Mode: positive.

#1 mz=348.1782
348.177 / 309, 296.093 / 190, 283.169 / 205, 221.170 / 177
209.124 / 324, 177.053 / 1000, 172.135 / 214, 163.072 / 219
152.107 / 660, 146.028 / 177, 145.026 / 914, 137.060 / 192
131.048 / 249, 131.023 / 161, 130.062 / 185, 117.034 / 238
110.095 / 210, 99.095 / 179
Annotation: No confident match or formula. tR 6.9 min.

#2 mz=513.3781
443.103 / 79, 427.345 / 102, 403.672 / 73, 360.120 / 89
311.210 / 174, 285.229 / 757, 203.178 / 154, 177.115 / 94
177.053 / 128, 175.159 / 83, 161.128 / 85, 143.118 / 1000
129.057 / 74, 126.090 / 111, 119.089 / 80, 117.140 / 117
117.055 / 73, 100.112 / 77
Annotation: Small ions: 117.055 C5H9O3+, 100.112 C6H14N+. tR 7.1 min.

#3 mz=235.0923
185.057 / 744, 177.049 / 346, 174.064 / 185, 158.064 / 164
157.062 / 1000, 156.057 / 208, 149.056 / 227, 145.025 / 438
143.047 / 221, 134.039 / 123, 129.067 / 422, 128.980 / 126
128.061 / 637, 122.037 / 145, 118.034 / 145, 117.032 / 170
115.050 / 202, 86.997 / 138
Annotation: Small ions: 115.050 C4H7N2O2+. tR 6.7 min.

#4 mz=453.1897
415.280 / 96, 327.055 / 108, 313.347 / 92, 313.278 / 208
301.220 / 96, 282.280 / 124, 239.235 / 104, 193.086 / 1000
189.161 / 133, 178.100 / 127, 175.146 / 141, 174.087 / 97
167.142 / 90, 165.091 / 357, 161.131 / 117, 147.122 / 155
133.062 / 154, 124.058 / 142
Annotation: [M+Na]+ of C24H30O7; probably C=CCc1cc(OC)c(OC(C)C(OC(C)=O)c2ccc(OC)c(OC)c2)c(OC)c1 or a near isomer. tR 9.1 min.
Assigned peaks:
- m/z 133.062 C7H10NaO+
- m/z 165.091 C10H13O2+
- m/z 167.142 C9H20NaO+
- m/z 178.100 C11H14O2+•
- m/z 193.086 C11H13O3+
Structure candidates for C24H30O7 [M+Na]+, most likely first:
- C=CCc1cc(OC)c(OC(C)C(OC(C)=O)c2ccc(OC)c(OC)c2)c(OC)c1 (0.33)
- C=CCc1ccc(OC)c(OC(C)C(OC(C)=O)c2ccc(OC)c(OC)c2)c1OC (0.13)
- C=CCc1cc(OC)c(OC(C)C(OC)c2ccc(OC(C)=O)c(OC)c2)c(OC)c1 (0.08)
- CC=Cc1cc(OC)c(OC(C)C(OC(C)=O)c2ccc(OC)c(OC)c2)c(OC)c1 (in silico) (0.04)
- not listed (0.42)

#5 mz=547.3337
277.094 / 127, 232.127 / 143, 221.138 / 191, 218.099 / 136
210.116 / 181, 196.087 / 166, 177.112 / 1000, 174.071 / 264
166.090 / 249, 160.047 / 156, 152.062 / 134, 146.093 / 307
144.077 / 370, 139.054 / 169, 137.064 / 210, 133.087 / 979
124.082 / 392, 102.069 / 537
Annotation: Tentative composition C24H51O13+. A better scan would help confirm this. tR 6.6 min.

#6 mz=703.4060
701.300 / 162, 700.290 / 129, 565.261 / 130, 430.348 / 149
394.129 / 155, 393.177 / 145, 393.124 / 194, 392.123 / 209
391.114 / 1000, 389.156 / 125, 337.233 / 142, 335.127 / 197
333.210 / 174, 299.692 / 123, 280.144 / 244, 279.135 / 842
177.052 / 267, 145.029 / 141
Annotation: Unknown. tR 7.7 min.

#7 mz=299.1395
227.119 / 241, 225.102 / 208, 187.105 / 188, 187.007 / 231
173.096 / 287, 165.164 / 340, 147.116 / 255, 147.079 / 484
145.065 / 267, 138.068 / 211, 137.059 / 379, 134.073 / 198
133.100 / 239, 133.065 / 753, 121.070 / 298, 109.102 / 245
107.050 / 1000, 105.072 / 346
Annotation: Tentative composition C17H19N2O3+. A better scan would help confirm this. tR 7.4 min.

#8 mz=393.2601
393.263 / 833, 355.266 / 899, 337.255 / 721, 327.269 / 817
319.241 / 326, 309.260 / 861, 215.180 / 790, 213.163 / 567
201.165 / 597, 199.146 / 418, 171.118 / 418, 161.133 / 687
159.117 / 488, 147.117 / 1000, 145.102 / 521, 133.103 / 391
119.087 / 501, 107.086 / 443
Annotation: Tentative composition C21H38NaO5+. tR 7.5 min.
Assigned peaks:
- m/z 107.086 C8H11+
- m/z 119.087 C9H11+
- m/z 133.103 C10H13+
- m/z 145.102 C11H13+
- m/z 147.117 C11H15+
- m/z 159.117 C12H15+
- m/z 161.133 C12H17+
- m/z 171.118 C13H15+
- m/z 201.165 C15H21+
- m/z 215.180 C16H23+
- m/z 393.263 C21H38NaO5+ (precursor)

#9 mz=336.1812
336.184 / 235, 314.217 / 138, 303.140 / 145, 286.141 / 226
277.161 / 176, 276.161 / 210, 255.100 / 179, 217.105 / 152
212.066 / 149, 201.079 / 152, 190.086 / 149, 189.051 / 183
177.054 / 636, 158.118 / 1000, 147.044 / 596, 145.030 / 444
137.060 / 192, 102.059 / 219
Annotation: C18H26NO5+; most likely C18H25NO5 as [M+H]+. No structure assigned. tR 8.3 min.

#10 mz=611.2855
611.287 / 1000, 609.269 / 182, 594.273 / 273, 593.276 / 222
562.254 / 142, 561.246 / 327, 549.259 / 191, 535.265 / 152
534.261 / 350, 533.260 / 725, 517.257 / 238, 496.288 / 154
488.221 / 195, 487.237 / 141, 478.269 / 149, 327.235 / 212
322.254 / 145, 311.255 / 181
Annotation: Precursor loses H2O to 593.276. tR 11.1 min.

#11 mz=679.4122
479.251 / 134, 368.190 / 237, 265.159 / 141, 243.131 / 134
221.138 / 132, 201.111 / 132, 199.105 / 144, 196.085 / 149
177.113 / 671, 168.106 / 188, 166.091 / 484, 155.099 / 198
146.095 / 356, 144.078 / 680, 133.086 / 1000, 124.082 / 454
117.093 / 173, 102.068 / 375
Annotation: [M+H]+ of C30H62O16; best candidate, uncertain: HO-PEG15-OH, OCCOCCOCCOCCOCCOCCOCCOCCOCCOCCOCCOCCOCCOCCOCCO. Likely class: Organooxygen compounds. A better scan would help confirm this. tR 6.6 min.
Assigned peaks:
- m/z 133.086 C6H13O3+
- m/z 177.113 C8H17O4+
- m/z 221.138 C10H21O5+
- m/z 265.159 C19H21O+
Structure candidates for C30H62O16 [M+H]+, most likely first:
- HO-PEG15-OH, OCCOCCOCCOCCOCCOCCOCCOCCOCCOCCOCCOCCOCCOCCOCCO (0.57)
- not listed (0.43)

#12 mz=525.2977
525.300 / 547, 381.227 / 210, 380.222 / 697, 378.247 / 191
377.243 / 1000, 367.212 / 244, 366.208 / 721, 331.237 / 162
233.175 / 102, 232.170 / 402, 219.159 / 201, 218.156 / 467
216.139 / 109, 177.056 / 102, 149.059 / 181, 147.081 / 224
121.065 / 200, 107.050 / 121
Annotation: C30H41N2O6+; most likely C30H40N2O6 as [M+H]+. No structure assigned. tR 7.5 min.
Assigned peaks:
- m/z 107.050 C7H7O+
- m/z 121.065 C8H9O+
- m/z 147.081 C10H11O+
- m/z 177.056 C10H9O3+
- m/z 216.139 C14H18NO+
- m/z 218.156 C14H20NO+
- m/z 232.170 C15H22NO+
- m/z 366.208 C23H28NO3+
- m/z 377.243 C21H33N2O4+
- m/z 380.222 C24H30NO3+
- m/z 525.300 C30H41N2O6+ (precursor)

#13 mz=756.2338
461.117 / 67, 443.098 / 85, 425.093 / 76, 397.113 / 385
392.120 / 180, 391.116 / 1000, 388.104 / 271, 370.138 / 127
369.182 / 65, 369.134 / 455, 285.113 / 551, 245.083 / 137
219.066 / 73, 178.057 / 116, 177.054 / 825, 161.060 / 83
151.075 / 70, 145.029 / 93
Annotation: Formula candidates: C33H42NO19+ (93% of fragment height). tR 7.9 min.

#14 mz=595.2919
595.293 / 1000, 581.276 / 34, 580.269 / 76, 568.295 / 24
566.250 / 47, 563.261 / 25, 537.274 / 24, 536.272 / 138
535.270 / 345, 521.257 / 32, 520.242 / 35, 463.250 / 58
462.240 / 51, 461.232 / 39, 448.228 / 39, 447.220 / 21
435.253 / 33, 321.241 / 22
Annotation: Precursor loses C2H4O2 to 535.270, C5H8O4 to 463.250. tR 11.5 min.

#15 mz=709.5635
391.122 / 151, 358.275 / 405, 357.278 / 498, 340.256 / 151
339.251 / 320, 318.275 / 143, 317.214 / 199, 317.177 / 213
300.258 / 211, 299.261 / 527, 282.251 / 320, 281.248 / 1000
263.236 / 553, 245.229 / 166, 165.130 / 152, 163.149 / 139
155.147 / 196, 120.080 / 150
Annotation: Small ions: 163.149 C12H19+. tR 8.7 min.

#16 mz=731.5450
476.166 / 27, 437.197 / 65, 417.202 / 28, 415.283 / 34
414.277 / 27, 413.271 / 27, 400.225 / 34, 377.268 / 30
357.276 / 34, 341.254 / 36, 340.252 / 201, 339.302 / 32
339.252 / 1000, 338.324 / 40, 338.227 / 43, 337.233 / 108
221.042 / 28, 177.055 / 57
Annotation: Tentative composition C42H76NaO8+. Another ion of the same compound would help confirm this. tR 8.8 min.
Assigned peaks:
- m/z 177.055 C10H9O3+
- m/z 339.252 C18H36NaO4+

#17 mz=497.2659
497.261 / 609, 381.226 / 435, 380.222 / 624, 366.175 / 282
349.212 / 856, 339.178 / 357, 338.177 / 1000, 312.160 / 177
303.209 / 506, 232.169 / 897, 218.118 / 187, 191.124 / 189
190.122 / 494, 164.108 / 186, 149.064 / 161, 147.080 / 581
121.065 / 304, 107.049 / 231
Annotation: Not annotated. tR 7.0 min.

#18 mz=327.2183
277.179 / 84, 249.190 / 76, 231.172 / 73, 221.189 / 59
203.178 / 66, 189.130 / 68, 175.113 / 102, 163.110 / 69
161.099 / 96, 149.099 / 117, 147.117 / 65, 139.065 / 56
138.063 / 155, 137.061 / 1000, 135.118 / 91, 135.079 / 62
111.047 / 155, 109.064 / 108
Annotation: Tentative composition C18H31O5+. tR 8.5 min.
Assigned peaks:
- m/z 109.064 C7H9O+
- m/z 135.118 C10H15+
- m/z 137.061 C8H9O2+
- m/z 147.117 C11H15+
- m/z 175.113 C12H15O+
- m/z 277.179 C17H25O3+

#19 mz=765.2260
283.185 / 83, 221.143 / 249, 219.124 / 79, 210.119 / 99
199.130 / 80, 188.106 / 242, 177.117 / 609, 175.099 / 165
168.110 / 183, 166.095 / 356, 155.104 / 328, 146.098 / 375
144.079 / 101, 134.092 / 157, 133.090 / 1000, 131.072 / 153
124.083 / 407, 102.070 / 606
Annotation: Small ions: 146.098 C10H12N+. tR 6.4 min.

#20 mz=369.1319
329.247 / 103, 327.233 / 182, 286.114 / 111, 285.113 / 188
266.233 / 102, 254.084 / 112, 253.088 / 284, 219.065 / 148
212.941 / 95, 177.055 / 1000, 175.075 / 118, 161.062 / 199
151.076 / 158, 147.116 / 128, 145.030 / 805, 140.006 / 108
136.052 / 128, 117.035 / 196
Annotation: The ion is C21H21O6+. A better scan would help confirm this. tR 11.0 min.

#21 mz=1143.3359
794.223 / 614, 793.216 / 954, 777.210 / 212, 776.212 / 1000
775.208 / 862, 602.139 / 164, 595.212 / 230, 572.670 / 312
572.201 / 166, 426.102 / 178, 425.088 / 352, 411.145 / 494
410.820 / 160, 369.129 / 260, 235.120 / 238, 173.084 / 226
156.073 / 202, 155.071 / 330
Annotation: No confident match or formula. tR 8.2 min.

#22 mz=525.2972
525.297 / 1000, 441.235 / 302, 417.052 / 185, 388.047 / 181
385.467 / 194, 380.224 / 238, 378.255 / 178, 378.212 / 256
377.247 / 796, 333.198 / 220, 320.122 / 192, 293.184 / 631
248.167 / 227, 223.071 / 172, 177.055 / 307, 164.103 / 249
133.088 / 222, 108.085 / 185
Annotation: Formula candidates: C30H41N2O6+ (65% of fragment height). tR 7.2 min.

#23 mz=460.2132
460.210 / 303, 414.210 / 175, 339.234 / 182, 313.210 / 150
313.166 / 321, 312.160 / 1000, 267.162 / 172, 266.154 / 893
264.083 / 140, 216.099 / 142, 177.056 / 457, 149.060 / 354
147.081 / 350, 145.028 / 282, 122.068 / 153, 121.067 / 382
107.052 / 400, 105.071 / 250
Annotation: Precursor loses CH2O2 to 414.210. Small ions: 105.071 C8H9+. Formula candidates: C20H34N3O7S+ (96% of fragment height). tR 7.5 min.

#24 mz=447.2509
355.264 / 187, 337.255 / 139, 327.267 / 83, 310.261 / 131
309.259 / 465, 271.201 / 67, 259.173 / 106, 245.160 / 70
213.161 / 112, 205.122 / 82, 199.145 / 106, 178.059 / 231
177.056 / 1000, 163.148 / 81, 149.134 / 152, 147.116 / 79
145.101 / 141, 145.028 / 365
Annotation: Small ions: 149.134 C11H17+. tR 6.9 min.

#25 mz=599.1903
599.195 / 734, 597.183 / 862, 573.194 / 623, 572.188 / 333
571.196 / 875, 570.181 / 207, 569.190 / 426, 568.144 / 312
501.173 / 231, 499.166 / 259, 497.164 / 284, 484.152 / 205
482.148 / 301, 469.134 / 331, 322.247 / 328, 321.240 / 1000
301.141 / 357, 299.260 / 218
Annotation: Precursor loses CO to 571.196. tR 11.0 min.

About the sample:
Organism or sample type: Homo sapiens
MS platform: maXis
Study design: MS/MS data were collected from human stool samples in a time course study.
Method: maXis instrument, MS/MS
Material: stool
Study: Human Stool Study from Human Stool
Tags: Human, Time Course, Stool
